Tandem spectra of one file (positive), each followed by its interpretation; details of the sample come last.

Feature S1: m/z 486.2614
strong (>30%): 182.083 [C9H12NO3+] 346.151 361.175 [C19H25N2O5+] 362.178 430.329 486.259 [C26H36N3O6+ (precursor)]
medium (5-30%): 161.131 [C12H17+] 255.208 273.220 287.141 [C16H19N2O3+] 301.154 [C17H21N2O3+] 303.170 [C17H23N2O3+] 345.145 472.346
Identity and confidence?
Ion C26H36N3O6+, likely [M+H]+ of C26H35N3O6; structure open. This scan alone may not settle the call. Confidence 0.70. It comes off at 6.3 min.

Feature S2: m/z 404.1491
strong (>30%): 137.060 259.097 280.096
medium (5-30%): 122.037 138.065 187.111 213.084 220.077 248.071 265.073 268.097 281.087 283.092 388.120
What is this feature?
Tentative formulas, best first: C16H26N3O7S+ 0.10. It comes off at 6.3 min.

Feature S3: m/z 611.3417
strong (>30%): 150.091 [C9H12NO+] 168.101 [C9H14NO2+] 275.176 [C16H23N2O2+] 293.187
medium (5-30%): 108.085 166.085 169.104 180.103 [C10H14NO2+] 233.166 [C14H21N2O+] 265.109 276.178 294.188 468.250 609.265
Identity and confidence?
Ion C33H47N4O7+, likely [M+H]+ of C33H46N4O7; structure open. Likely class: Tetrapyrroles and derivatives. Confidence 0.81. It comes off at 6.5 min.

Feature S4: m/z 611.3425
strong (>30%): 150.093 [C9H12NO+] 168.101 [C9H14NO2+] 275.176 [C16H23N2O2+] 293.184
medium (5-30%): 108.081 [C7H10N+] 126.093 [C7H12NO+] 140.068 151.097 169.104 276.178 294.188 468.242 [C27H34NO6+] 488.232 609.274
Identity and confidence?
Ion C33H47N4O7+, likely [M+H]+ of C33H46N4O7; structure open. Likely class: Tetrapyrroles and derivatives. Confidence 0.80. It comes off at 6.5 min.

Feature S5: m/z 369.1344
strong (>30%): 145.028 [C9H5O2+] 177.054 [C10H9O3+]
medium (5-30%): 84.034 93.075 117.072 146.030 149.059 [C9H9O2+] 161.059 [C10H9O2+] 171.048 219.130 227.058 [C10H11O6+] 241.760 308.173 322.178
Which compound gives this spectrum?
Ion C21H21O6+, likely [M+H]+ of C21H20O6; structure open. Confidence 0.79. It comes off at 6.5 min.

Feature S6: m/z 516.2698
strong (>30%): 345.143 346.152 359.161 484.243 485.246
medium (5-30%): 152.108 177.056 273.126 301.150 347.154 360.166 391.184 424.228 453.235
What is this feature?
Losses from the precursor: CH4O to 484.243. It comes off at 6.7 min.

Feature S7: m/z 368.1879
strong (>30%): 132.012 [C4H6NO2S+] 145.028 [C9H5O2+] 177.055 [C10H9O3+] 308.168 [C17H26NO2S+ (loss of C2H4O2)]
medium (5-30%): 93.073 116.074 117.031 136.049 146.036 159.119 [C9H19S+] 161.131 262.162 322.186 [C18H28NO2S+ (loss of CH2O2)] 368.192 [C19H30NO4S+ (precursor)]
Which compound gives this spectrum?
Ion C19H30NO4S+, likely [M+H]+ of C19H29NO4S; structure open. This scan alone may not settle the call. Confidence 0.84. It comes off at 6.7 min.

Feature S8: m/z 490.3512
strong (>30%): 273.220 [C19H29O+] 412.317 430.331 [C27H44NO3+ (loss of C2H4O2)] 490.352 [C29H48NO5+ (precursor)]
medium (5-30%): 145.025 147.074 161.132 [C12H17+] 165.091 [C10H13O2+] 255.209 [C19H27+] 256.215 383.298 [C26H39O2+] 431.332 432.342 472.336
Which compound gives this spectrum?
Ion C29H48NO5+, likely [M+H]+ of C29H47NO5; structure open. Likely class: Steroids and steroid derivatives. Confidence 0.89. It comes off at 6.7 min.
Candidates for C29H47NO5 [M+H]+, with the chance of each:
  CC(=O)OC1CC(CO)CNC12OC1CC3C4CCC5CC(O)CCC5(C)C4CCC3(C)C1C2C (in silico), p=0.15
  CC(=O)OC1CCC2(C)C(CCC3C2CCC2(C)C3CC3OC4(NCC(CO)CC4O)C(C)C32)C1 (in silico), p=0.03
  other, p=0.82

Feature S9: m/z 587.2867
strong (>30%): 299.139 [C17H19N2O3+] 587.283 [C33H39N4O6+ (precursor)]
medium (5-30%): 177.051 [C5H9N2O5+] 196.200 255.145 [C11H19N4O3+] 283.104 [C11H15N4O5+] 297.126 300.144 301.147 343.129 370.177 463.335 583.277 585.260
Annotation?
Ion formula probably C33H39N4O6+. This scan alone may not settle the call. Confidence 0.70. It comes off at 6.9 min.
Candidates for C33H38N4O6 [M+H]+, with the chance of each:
  CC=C1C(=Cc2[nH]c(C=c3[nH]c(=CC4=NC(=O)C(CC)=C4C)c(C)c3CCC(=O)O)c(CCC(=O)O)c2C)N=C(O)C1C, p=0.09
  CCC1=C(C)C(C=c2[nH]c(=Cc3[nH]c(C=C4NC(=O)C(C)=C4CC)c(C)c3CCC(=O)O)c(CCC(=O)O)c2C)=NC1=O, p=0.07
  other, p=0.84

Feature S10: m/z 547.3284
strong (>30%): 255.146 [C11H19N4O3+] 422.244 423.243
medium (5-30%): 120.076 [C3H10N3O2+] 256.151 305.173 331.093 [C21H15O4+] 359.169 [C18H23N4O4+] 373.385 424.146 424.247 433.090 486.298 547.327 [C32H43N4O4+ (precursor)]
Which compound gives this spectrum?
Ion C32H43N4O4+, likely [M+H]+ of C32H42N4O4; structure open. This scan alone may not settle the call. Confidence 0.71. It comes off at 6.9 min.

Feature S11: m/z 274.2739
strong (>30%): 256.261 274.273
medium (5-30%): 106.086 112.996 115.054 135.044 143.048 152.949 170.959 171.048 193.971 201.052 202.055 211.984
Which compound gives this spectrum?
Ion formula probably C16H36NO2+. This scan alone may not settle the call. It comes off at 7.0 min.

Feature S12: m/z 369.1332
strong (>30%): 145.029 [C9H5O2+] 177.054 [C10H9O3+]
medium (5-30%): 88.035 117.034 [C8H5O+] 132.010 136.053 137.059 [C8H9O2+] 161.058 [C10H9O2+] 171.012 178.054 252.120 285.113 [C17H17O4+ (loss of C4H4O2)] 308.246 324.193
Annotation?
[M+H]+ of C21H20O6; a weak lead is curcumin, COc1cc(C=CC(=O)CC(=O)C=Cc2ccc(O)c(OC)c2)ccc1O or something close to it. Confidence 0.56. It comes off at 7.1 min.

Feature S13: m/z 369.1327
strong (>30%): 145.029 [C9H5O2+] 177.054 [C10H9O3+]
medium (5-30%): 117.033 [C8H5O+] 132.013 149.062 159.117 [C12H15+] 161.061 [C10H9O2+] 166.073 178.059 182.141 204.073 220.137 285.114 [C17H17O4+ (loss of C4H4O2)] 309.117
What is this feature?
Ion C21H21O6+, likely [M+H]+ of C21H20O6; structure open. Confidence 0.81. It comes off at 7.1 min.

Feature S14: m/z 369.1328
strong (>30%): 145.029 [C9H5O2+] 177.055 [C10H9O3+]
medium (5-30%): 146.036 149.060 [C9H9O2+] 151.074 [C9H11O2+] 161.059 [C10H9O2+] 179.058 192.029 219.062 225.093 [C15H13O2+] 253.087 [C16H13O3+] 285.119 286.108 324.199
What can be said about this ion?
Ion C21H21O6+, likely [M+H]+ of C21H20O6; structure open. Confidence 0.80. It comes off at 7.2 min.

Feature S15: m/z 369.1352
strong (>30%): 145.029 [C9H5O2+] 161.060 [C10H9O2+] 177.053 [C10H9O3+]
medium (5-30%): 98.055 117.036 121.091 136.056 149.064 178.056 196.988 214.115 219.060 253.087 [C16H13O3+] 257.136
What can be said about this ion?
[M+H]+ of C21H20O6; a weak lead is curcumin, COc1cc(C=CC(=O)CC(=O)C=Cc2ccc(O)c(OC)c2)ccc1O or something close to it. Confidence 0.59. It comes off at 7.3 min.

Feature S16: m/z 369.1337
strong (>30%): 177.053 [C10H9O3+]
medium (5-30%): 117.035 132.007 136.050 143.048 [C10H7O+] 145.028 [C9H5O2+] 146.037 149.060 [C9H9O2+] 161.061 [C10H9O2+] 178.061 253.089 285.108 351.141 367.242
Best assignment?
Ion C21H21O6+, likely [M+H]+ of C21H20O6; structure open. Confidence 0.79. It comes off at 7.4 min.
Candidates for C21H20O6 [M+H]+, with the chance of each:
  COc1cc(C=CC(=O)CC(=O)C=Cc2cccc(O)c2OC)ccc1O, p=0.09
  COc1cc(C=CC(=O)CC(=O)C=Cc2ccc(O)c(CO)c2)ccc1O, p=0.05
  COc1ccc(C=CC(=O)CC(=O)C=Cc2cccc(O)c2OC)cc1O, p=0.05
  COc1ccc(C=CC(=O)CC(=O)C=Cc2ccc(O)c(OC)c2)cc1O, p=0.03
  1,7-bis(3-hydroxy-4-methoxyphenyl)hepta-1,6-diene-3,5-dione, COc1ccc(C=CC(=O)CC(=O)C=Cc2ccc(OC)c(O)c2)cc1O, p=0.03
  other, p=0.75

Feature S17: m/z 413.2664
strong (>30%): 119.086 [C9H11+] 135.082 [C9H11O+] 413.266 [C24H38NaO4+ (precursor)]
medium (5-30%): 95.084 107.085 111.044 [C6H7O2+] 120.091 131.000 147.115 155.004 169.060 250.054 299.047 337.258
What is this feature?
Ion formula probably C24H38NaO4+. This scan alone may not settle the call. Confidence 0.87. It comes off at 7.9 min.

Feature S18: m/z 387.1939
strong (>30%): 175.015 [C6H8O4P+] 331.130 [C15H24O6P+ (loss of C4H8)]
medium (5-30%): 176.018 227.048 [C10H12O4P+] 231.079 [C10H16O4P+] 275.069 [C11H16O6P+] 332.137
weak (<5%): 133.099 145.100 147.117 [C11H15+] 177.025 249.091 276.072 387.192 [C19H32O6P+ (precursor)]
What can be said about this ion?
Ion formula probably C19H32O6P+. Confidence 0.66. It comes off at 7.9 min.
Candidates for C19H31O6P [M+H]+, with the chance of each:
  CC(C)(C)c1ccc(OP2(=O)OCC(CO)(CO)CO2)c(C(C)(C)C)c1 (in silico), p=0.18
  other, p=0.82

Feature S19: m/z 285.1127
strong (>30%): 135.045 [C8H7O2+] 143.049 [C10H7O+] 201.055 [C12H9O3+ (loss of C5H8O)] 202.057
medium (5-30%): 115.055 [C9H7+] 145.065 [C10H9O+] 151.102 159.043 [C10H7O2+] 171.044 [C11H7O2+] 173.059 [C11H9O2+] 216.011 231.040 245.097 254.090
Which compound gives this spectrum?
Ion formula probably C17H17O4+. Confidence 0.79. It comes off at 8.0 min.

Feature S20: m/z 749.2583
strong (>30%): 177.054 [C10H9O3+] 437.194
medium (5-30%): 145.028 [C9H5O2+] 178.058 231.065 [C13H11O4+] 257.080 [C15H13O4+] 259.097 [C15H15O4+] 285.115 [C17H17O4+] 363.129 [C15H23O10+] 369.134 [C21H21O6+] 381.129 438.199
weak (<5%): 258.083 370.140
Identity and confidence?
Ion formula probably C43H41O12+. Confidence 0.53. It comes off at 8.2 min.

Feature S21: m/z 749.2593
strong (>30%): 177.055 [C10H9O3+]
medium (5-30%): 145.029 [C9H5O2+] 178.058 231.065 [C13H11O4+] 257.080 [C15H13O4+] 259.096 [C15H15O4+] 381.132
weak (<5%): 117.035 258.083 285.110 [C17H17O4+] 363.121 369.133 [C21H21O6+] 382.137 437.193
What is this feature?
Ion formula probably C43H41O12+. Confidence 0.53. It comes off at 8.3 min.

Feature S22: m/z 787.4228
strong (>30%): 173.042 [C5H10NaO5+] 331.064 357.278 437.192 [C24H30NaO6+] 787.424 [C41H64NaO13+ (precursor)]
medium (5-30%): 177.057 217.034 332.068 339.266 358.286 373.236 375.288 437.244 438.194
Which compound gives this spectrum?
[M+Na]+ of C41H64O13; probably Momordin Ic, CC1(C)CCC2(C(=O)O)CCC3(C)C(=CCC4C5(C)CCC(OC6OC(C(=O)O)C(O)C(OC7OCC(O)C(O)C7O)C6O)C(C)(C)C5CCC43C)C2C1 or a near isomer. Confidence 0.84. It comes off at 8.3 min.
Candidates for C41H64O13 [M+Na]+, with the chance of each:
  Momordin Ic, CC1(C)CCC2(C(=O)O)CCC3(C)C(=CCC4C5(C)CCC(OC6OC(C(=O)O)C(O)C(OC7OCC(O)C(O)C7O)C6O)C(C)(C)C5CCC43C)C2C1, p=0.43
  Narcissiflorine, CC1(C)CCC2(C(=O)O)CCC3(C)C(=CCC4C5(C)CCC(OC6OC(C(=O)O)C(OC7OC(CO)C(O)C7O)C(O)C6O)C(C)(C)C5CCC43C)C2C1, p=0.19
  C=C(C)C1CCC2(C(=O)O)CCC3(C)C(CCC4C5(C)CCC(OC6OC(C(=O)O)C(O)C(OC7OCC(O)C(O)C7O)C6O)C(C)(C)C5CCC43C)C12, p=0.06
  CC1(C)CCC2(C(=O)O)CCC3(C)C(=CCC4C5(C)CCC(OC6OC(C(=O)O)C(O)C(O)C6OC6OCC(O)C(O)C6O)C(C)(C)C5CCC43C)C2C1, p=0.05
  other, p=0.27

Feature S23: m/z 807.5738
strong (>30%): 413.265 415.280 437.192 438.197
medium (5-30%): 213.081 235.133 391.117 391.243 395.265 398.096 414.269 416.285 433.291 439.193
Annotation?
Ion formula probably C48H80NaO8+. It comes off at 8.4 min.

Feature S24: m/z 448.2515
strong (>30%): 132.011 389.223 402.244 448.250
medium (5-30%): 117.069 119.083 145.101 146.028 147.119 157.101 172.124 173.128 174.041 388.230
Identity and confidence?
Losses from the precursor: CH2O2 to 402.244, C2H4O2 to 388.230. It comes off at 8.4 min.

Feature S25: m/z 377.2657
strong (>30%): 121.103 [C9H13+] 135.116 [C10H15+] 145.101 [C11H13+] 147.116 [C11H15+] 149.134 [C11H17+] 159.117 [C12H15+] 161.134 [C12H17+] 175.149 [C13H19+] 215.181 [C16H23+] 235.165 261.180 321.259 357.277 377.268 [C23H37O4+ (precursor)]
What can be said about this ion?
Ion formula probably C23H37O4+. This scan alone may not settle the call. Confidence 0.77. It comes off at 8.5 min.

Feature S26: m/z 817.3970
strong (>30%): 361.037 817.402 [C41H62NaO15+ (precursor)]
medium (5-30%): 135.076 [C7H12NaO+] 181.014 [C8H5O5+] 199.020 203.017 217.032 [C6H10NaO7+] 241.033 362.039 363.040 369.149 415.217 [C17H35O11+] 437.191 438.204
What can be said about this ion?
Ion formula probably C41H62NaO15+. Confidence 0.66. It comes off at 8.6 min.
Candidates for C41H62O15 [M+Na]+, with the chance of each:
  Betavulgaroside IV, CC1(C)CCC2(C(=O)O)CCC3(C)C(=CCC4C5(C)CCC(OC6OC(C(=O)O)C(O)C(OC(OCC(=O)O)C(O)C(=O)O)C6O)C(C)(C)C5CCC43C)C2C1, p=0.40
  other, p=0.60

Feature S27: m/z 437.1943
strong (>30%): 437.193 [C24H30NaO6+ (precursor)]
medium (5-30%): 133.102 [C10H13+] 135.116 145.102 [C11H13+] 147.119 149.132 161.135 189.163 201.166 203.180 [C15H23+] 205.196 [C15H25+] 299.257 303.120 435.273
Best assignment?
[M+Na]+ of C24H30O6; best candidate, uncertain: Eplerenone, COC(=O)C1CC2=CC(=O)CCC2(C)C23OC2CC2(C)C(CCC24CCC(=O)O4)C13. This scan alone may not settle the call. Confidence 0.51. It comes off at 8.6 min.
Candidates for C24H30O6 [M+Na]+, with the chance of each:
  Eplerenone, COC(=O)C1CC2=CC(=O)CCC2(C)C23OC2CC2(C)C(CCC24CCC(=O)O4)C13, p=0.51
  other, p=0.49

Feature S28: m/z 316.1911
strong (>30%): 135.044 [C8H7O2+]
medium (5-30%): 103.054 [C8H7+] 105.072 112.076 [C6H10NO+] 119.085 [C9H11+] 135.151 136.049 141.070 [C11H9+] 159.078 173.101 183.076 187.073 201.089 [C13H13O2+] 213.087
Annotation?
Ion formula probably C19H26NO3+. Confidence 0.80. It comes off at 8.7 min.

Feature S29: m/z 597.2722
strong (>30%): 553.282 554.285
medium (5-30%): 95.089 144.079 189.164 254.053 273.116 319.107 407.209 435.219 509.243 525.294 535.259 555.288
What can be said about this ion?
Losses from the precursor: CO2 to 553.282, C6H10O5 to 435.219. It comes off at 8.9 min.

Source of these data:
Source: Homo sapiens
MS platform: maXis
Study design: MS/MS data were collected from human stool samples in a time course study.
Sample metadata: material: stool; method: maXis instrument, MS/MS
Data set: Human Stool Study from Human Stool
